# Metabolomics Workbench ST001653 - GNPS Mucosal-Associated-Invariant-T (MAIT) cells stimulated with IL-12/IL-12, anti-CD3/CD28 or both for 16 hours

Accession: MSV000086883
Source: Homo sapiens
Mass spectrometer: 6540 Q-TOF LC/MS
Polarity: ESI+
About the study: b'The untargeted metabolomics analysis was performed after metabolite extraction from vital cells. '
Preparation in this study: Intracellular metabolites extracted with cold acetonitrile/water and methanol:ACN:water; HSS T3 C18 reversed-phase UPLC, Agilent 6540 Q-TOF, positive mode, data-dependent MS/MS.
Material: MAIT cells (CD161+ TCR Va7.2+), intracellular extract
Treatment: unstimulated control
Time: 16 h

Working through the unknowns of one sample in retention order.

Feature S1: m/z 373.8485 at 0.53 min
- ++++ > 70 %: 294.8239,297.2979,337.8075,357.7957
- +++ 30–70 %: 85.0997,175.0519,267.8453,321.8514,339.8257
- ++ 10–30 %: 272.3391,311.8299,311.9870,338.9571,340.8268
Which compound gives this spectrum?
Likely inorganic or metal-containing ion. Confidence 0.65.

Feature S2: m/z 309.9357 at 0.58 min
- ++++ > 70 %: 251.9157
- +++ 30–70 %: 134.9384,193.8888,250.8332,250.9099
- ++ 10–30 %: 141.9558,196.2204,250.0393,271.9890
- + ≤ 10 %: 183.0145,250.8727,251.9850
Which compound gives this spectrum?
Likely inorganic or metal-containing ion. Confidence 0.65.

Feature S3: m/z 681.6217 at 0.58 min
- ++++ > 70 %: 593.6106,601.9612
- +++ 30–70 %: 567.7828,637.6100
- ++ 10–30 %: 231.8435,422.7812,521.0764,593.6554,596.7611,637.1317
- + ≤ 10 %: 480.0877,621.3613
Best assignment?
Likely inorganic or metal-containing ion. Confidence 0.65.

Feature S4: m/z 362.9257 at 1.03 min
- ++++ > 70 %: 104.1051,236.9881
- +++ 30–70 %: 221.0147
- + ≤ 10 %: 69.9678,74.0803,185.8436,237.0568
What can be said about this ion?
Likely inorganic or metal-containing ion. A better scan would help confirm this. Confidence 0.78.

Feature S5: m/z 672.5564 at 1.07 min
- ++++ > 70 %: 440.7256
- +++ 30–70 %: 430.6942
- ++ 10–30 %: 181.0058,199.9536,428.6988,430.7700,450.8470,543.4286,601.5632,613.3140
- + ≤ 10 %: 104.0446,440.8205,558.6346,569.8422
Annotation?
Likely inorganic or metal-containing ion. Confidence 0.65.

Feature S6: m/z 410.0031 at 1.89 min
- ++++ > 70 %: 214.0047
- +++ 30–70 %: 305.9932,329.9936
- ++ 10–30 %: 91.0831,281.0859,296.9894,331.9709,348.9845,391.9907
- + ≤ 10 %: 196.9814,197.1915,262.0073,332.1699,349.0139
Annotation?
Formula candidates: C17H10NNaO8P+ (score 0.33, explains 69%). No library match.

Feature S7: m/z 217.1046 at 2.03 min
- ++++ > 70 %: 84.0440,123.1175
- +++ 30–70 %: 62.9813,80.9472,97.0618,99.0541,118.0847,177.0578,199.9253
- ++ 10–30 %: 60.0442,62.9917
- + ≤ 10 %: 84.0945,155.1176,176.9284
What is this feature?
Small ions: 84.0440 C4H6NO+, 60.0442 C2H6NO+. Commonly read as 84.0440 (glutamate or glutamine fragment), though other structures fit. No formula scored well. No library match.

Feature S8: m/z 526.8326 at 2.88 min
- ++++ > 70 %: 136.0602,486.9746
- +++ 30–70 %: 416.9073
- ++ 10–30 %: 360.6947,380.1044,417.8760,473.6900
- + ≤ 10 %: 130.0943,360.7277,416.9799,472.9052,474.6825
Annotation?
Likely inorganic or metal-containing ion. Confidence 0.65.

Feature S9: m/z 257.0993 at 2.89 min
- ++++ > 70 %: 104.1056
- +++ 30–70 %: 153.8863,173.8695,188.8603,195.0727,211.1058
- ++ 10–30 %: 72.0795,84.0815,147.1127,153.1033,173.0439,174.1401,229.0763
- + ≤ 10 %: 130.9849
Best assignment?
Small ions: 147.1127 C6H15N2O2+. No formula scored well. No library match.

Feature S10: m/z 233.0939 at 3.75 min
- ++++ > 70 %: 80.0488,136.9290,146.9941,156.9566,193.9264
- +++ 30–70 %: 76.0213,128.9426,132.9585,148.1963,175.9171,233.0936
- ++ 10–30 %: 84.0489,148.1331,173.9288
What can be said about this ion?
Small ions: 80.0488 C5H6N+. No formula scored well. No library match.

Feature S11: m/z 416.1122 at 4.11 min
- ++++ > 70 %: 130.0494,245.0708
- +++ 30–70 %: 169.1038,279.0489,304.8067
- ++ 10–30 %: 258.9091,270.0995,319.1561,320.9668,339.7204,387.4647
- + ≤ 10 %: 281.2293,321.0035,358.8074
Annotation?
Small ions: 130.0494 C5H8NO3+. Formula candidates: C16H22N3O8S+ (score 0.11, explains 49%). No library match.

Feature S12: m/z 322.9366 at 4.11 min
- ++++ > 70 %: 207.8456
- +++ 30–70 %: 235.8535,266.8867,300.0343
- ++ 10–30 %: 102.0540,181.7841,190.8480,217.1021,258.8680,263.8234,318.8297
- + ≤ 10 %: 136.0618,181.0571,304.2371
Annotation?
Likely inorganic or metal-containing ion. Confidence 0.65.

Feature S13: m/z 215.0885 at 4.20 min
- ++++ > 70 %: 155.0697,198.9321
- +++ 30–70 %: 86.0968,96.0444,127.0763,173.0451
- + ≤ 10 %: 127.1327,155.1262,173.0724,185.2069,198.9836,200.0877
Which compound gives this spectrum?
Small ions: 96.0444 C5H6NO+. No formula scored well. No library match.

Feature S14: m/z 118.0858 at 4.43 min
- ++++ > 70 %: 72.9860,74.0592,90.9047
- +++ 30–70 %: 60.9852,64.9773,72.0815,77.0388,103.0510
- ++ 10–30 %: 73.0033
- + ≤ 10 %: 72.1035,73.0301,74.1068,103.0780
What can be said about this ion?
The ion is C5H12NO2+. Some main peaks are unassigned, so the spectrum may be mixed.

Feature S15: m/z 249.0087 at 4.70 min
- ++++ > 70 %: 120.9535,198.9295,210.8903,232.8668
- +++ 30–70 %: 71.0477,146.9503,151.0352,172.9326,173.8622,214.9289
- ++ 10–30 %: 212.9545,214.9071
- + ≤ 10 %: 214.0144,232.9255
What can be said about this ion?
Likely inorganic or metal-containing ion. Confidence 0.65.
